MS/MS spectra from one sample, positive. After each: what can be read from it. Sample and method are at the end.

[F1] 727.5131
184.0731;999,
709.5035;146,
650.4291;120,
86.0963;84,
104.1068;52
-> Neutral losses: H2O to 709.5035. Fragments with one fitting formula: 104.1068 C5H14NO+, 86.0963 C5H12N+. Observed at 946 s.

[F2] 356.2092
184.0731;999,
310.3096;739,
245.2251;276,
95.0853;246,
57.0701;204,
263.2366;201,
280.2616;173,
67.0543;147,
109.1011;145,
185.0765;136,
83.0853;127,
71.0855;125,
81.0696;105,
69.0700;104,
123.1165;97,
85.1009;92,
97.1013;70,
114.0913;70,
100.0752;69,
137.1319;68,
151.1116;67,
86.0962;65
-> Fragments with one fitting formula: 151.1116 C10H15O+, 137.1319 C10H17+, 123.1165 C9H15+, 114.0913 C6H12NO+, 109.1011 C8H13+, 97.1013 C7H13+, 95.0853 C7H11+, 86.0962 C5H12N+, 85.1009 C6H13+, 83.0853 C6H11+, 81.0696 C6H9+, 71.0855 C5H11+, 69.0700 C5H9+, 67.0543 C5H7+, 57.0701 C4H9+. Observed at 934 s.

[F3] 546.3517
487.2786;999 (C23H45NaO7P+ loss of C3H9N),
104.1068;955 (C5H14NO+),
546.3507;290 (C26H54NNaO7P+ (precursor)),
184.0729;214,
146.9815;149 (C2H5NaO4P+),
86.0961;135 (C5H12N+),
341.3049;76 (C21H41O3+)
-> Likely formula C26H54NO7P ([M+Na]+, ion C26H54NNaO7P+). (p = 0.95). Observed at 949 s.

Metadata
Source: Homo sapiens
Material: serum
Method: LC-MS/MS positive, data-dependent MS2 setting IE2
Study: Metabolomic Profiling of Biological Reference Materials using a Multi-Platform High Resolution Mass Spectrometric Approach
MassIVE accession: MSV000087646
